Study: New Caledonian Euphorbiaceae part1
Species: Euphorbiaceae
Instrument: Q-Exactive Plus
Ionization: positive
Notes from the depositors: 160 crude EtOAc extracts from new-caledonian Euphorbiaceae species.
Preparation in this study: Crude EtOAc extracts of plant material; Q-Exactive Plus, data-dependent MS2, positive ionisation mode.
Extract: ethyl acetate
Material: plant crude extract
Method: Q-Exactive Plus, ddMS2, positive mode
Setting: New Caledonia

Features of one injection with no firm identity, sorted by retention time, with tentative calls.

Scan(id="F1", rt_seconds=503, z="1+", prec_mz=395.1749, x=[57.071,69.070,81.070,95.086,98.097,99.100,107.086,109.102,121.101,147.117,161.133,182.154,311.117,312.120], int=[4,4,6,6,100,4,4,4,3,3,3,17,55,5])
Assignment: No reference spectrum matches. Formula: undetermined. By mass alone: 98.097 C6H12N+, 95.086 C7H11+, 81.070 C6H9+.

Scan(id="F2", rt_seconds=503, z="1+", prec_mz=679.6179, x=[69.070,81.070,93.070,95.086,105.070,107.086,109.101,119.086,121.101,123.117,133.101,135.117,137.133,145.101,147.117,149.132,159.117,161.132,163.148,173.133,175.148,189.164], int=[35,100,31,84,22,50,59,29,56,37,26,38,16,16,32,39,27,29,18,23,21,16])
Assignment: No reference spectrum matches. Formula: undetermined. By mass alone: 173.133 C13H17+, 163.148 C12H19+, 161.132 C12H17+, 159.117 C12H15+, 149.132 C11H17+, 147.117 C11H15+, 145.101 C11H13+, 137.133 C10H17+, 135.117 C10H15+, 133.101 C10H13+, 123.117 C9H15+, 119.086 C9H11+, 109.101 C8H13+, 107.086 C8H11+, 105.070 C8H9+, 95.086 C7H11+, 93.070 C7H9+, 81.070 C6H9+.

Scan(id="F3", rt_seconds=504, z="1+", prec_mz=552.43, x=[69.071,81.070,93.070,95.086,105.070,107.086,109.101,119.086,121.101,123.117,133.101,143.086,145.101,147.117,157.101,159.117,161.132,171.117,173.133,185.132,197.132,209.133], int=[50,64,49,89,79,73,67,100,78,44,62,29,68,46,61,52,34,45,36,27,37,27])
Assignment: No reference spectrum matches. Formula: undetermined. By mass alone: 173.133 C13H17+, 171.117 C13H15+, 161.132 C12H17+, 159.117 C12H15+, 157.101 C12H13+, 147.117 C11H15+, 145.101 C11H13+, 143.086 C11H11+, 133.101 C10H13+, 123.117 C9H15+, 119.086 C9H11+, 109.101 C8H13+, 107.086 C8H11+, 105.070 C8H9+, 95.086 C7H11+, 93.070 C7H9+, 81.070 C6H9+.

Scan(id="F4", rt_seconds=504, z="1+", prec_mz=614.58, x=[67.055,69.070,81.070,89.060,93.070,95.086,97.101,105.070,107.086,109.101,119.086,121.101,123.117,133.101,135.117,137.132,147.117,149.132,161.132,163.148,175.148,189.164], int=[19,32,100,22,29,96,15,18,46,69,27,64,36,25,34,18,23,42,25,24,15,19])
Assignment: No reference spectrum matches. Formula: undetermined. By mass alone: 163.148 C12H19+, 161.132 C12H17+, 149.132 C11H17+, 147.117 C11H15+, 137.132 C10H17+, 135.117 C10H15+, 133.101 C10H13+, 123.117 C9H15+, 119.086 C9H11+, 109.101 C8H13+, 107.086 C8H11+, 105.070 C8H9+, 97.101 C7H13+, 95.086 C7H11+, 93.070 C7H9+, 89.060 C4H9O2+, 81.070 C6H9+, 69.070 C5H9+, 67.055 C5H7+. Commonly read as 89.060 (polyethylene glycol unit), though other structures fit.

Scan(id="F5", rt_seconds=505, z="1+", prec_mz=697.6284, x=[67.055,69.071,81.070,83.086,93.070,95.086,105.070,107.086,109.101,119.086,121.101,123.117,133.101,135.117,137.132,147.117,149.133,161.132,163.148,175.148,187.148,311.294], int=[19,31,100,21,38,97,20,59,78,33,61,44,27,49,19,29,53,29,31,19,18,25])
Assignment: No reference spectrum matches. Formula: undetermined. By mass alone: 163.148 C12H19+, 161.132 C12H17+, 149.133 C11H17+, 147.117 C11H15+, 137.132 C10H17+, 135.117 C10H15+, 133.101 C10H13+, 123.117 C9H15+, 119.086 C9H11+, 109.101 C8H13+, 107.086 C8H11+, 105.070 C8H9+, 95.086 C7H11+, 93.070 C7H9+, 83.086 C6H11+, 81.070 C6H9+.

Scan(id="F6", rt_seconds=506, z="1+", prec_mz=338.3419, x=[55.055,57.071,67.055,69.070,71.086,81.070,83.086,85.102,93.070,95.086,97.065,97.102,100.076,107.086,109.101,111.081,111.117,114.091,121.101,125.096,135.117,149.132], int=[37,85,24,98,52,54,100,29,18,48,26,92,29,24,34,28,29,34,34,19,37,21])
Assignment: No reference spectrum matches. Formula: undetermined. By mass alone: 135.117 C10H15+, 125.096 C8H13O+, 114.091 C6H12NO+, 111.117 C8H15+, 111.081 C7H11O+, 109.101 C8H13+, 107.086 C8H11+, 100.076 C5H10NO+, 97.102 C7H13+, 97.065 C6H9O+, 95.086 C7H11+, 93.070 C7H9+, 85.102 C6H13+, 83.086 C6H11+, 81.070 C6H9+, 71.086 C5H11+.

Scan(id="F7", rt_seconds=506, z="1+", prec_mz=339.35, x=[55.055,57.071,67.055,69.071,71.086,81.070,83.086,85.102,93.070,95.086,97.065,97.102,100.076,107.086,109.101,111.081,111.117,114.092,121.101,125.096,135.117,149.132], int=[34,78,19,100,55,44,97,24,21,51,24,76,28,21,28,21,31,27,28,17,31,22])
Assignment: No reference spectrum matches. Formula: undetermined. By mass alone: 135.117 C10H15+, 125.096 C8H13O+, 114.092 C6H12NO+, 111.117 C8H15+, 111.081 C7H11O+, 109.101 C8H13+, 107.086 C8H11+, 100.076 C5H10NO+, 97.102 C7H13+, 97.065 C6H9O+, 95.086 C7H11+, 93.070 C7H9+, 85.102 C6H13+, 83.086 C6H11+, 81.070 C6H9+, 71.086 C5H11+, 67.055 C5H7+.

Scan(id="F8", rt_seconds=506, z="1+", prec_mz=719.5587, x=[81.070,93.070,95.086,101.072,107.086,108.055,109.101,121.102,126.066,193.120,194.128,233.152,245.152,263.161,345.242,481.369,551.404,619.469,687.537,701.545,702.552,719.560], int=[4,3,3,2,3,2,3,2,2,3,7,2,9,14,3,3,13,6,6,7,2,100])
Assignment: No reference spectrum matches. Formula: undetermined. By mass alone: 109.101 C8H13+, 95.086 C7H11+, 93.070 C7H9+, 81.070 C6H9+.

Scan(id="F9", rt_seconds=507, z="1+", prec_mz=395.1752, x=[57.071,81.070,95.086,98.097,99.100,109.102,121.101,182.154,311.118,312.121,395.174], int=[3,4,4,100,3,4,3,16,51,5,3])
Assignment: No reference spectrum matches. Formula: undetermined. By mass alone: 98.097 C6H12N+.

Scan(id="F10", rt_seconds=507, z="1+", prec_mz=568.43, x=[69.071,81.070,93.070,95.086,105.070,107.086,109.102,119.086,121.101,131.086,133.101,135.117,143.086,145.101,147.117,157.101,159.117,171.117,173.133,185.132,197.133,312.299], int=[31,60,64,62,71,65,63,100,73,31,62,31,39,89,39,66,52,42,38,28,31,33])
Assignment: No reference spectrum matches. Formula: undetermined. By mass alone: 173.133 C13H17+, 171.117 C13H15+, 159.117 C12H15+, 157.101 C12H13+, 147.117 C11H15+, 145.101 C11H13+, 143.086 C11H11+, 135.117 C10H15+, 133.101 C10H13+, 131.086 C10H11+, 119.086 C9H11+, 109.102 C8H13+, 107.086 C8H11+, 105.070 C8H9+, 95.086 C7H11+, 93.070 C7H9+, 81.070 C6H9+.

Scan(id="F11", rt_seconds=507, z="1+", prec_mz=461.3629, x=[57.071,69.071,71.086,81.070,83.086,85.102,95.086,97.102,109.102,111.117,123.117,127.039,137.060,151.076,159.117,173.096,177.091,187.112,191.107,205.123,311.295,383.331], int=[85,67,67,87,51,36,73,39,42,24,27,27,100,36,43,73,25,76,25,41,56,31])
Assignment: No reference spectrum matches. Formula: undetermined. By mass alone: 159.117 C12H15+, 151.076 C9H11O2+, 137.060 C8H9O2+, 127.039 C6H7O3+, 123.117 C9H15+, 111.117 C8H15+, 109.102 C8H13+, 97.102 C7H13+, 95.086 C7H11+, 85.102 C6H13+, 83.086 C6H11+, 81.070 C6H9+.

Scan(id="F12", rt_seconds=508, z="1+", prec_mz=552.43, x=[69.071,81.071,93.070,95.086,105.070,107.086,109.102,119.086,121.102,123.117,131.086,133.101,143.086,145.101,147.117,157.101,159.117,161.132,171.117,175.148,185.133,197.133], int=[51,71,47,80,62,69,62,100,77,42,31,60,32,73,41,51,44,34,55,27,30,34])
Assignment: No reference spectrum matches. Formula: undetermined. By mass alone: 171.117 C13H15+, 161.132 C12H17+, 159.117 C12H15+, 157.101 C12H13+, 147.117 C11H15+, 145.101 C11H13+, 143.086 C11H11+, 133.101 C10H13+, 131.086 C10H11+, 123.117 C9H15+, 119.086 C9H11+, 109.102 C8H13+, 107.086 C8H11+, 105.070 C8H9+, 95.086 C7H11+, 93.070 C7H9+.

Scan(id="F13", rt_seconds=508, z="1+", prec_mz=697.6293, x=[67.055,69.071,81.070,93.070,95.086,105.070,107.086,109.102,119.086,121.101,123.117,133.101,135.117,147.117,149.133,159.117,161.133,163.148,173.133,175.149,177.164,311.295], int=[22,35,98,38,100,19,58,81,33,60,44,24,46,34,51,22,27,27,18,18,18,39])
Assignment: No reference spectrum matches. Formula: undetermined. By mass alone: 173.133 C13H17+, 163.148 C12H19+, 161.133 C12H17+, 159.117 C12H15+, 149.133 C11H17+, 147.117 C11H15+, 135.117 C10H15+, 133.101 C10H13+, 123.117 C9H15+, 119.086 C9H11+, 109.102 C8H13+, 107.086 C8H11+, 105.070 C8H9+, 95.086 C7H11+, 93.070 C7H9+, 81.070 C6H9+.

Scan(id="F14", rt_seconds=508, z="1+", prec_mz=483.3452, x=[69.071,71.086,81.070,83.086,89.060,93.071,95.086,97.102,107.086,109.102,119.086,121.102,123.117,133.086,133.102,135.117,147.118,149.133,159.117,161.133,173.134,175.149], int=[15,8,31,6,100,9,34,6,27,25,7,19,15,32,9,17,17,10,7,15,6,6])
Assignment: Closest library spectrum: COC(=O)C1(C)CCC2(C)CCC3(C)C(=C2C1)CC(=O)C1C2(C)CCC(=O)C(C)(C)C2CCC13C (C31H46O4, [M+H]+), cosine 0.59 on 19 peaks; too weak to name it. Formula: undetermined. By mass alone: 161.133 C12H17+, 159.117 C12H15+, 149.133 C11H17+, 135.117 C10H15+, 133.102 C10H13+, 133.086 C6H13O3+, 123.117 C9H15+, 119.086 C9H11+, 109.102 C8H13+, 107.086 C8H11+, 95.086 C7H11+, 89.060 C4H9O2+, 83.086 C6H11+, 81.070 C6H9+. Commonly read as 133.086 (polyethylene glycol unit), 89.060 (polyethylene glycol unit), though other structures fit.

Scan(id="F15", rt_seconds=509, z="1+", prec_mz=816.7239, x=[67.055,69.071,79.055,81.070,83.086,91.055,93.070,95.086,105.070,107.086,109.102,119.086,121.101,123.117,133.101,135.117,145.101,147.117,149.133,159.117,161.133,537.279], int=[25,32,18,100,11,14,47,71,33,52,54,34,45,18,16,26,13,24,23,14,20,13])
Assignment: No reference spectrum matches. Formula: undetermined. By mass alone: 161.133 C12H17+, 159.117 C12H15+, 149.133 C11H17+, 147.117 C11H15+, 145.101 C11H13+, 135.117 C10H15+, 133.101 C10H13+, 123.117 C9H15+, 119.086 C9H11+, 109.102 C8H13+, 107.086 C8H11+, 105.070 C8H9+, 95.086 C7H11+, 93.070 C7H9+, 91.055 C7H7+, 83.086 C6H11+, 81.070 C6H9+, 79.055 C6H7+.
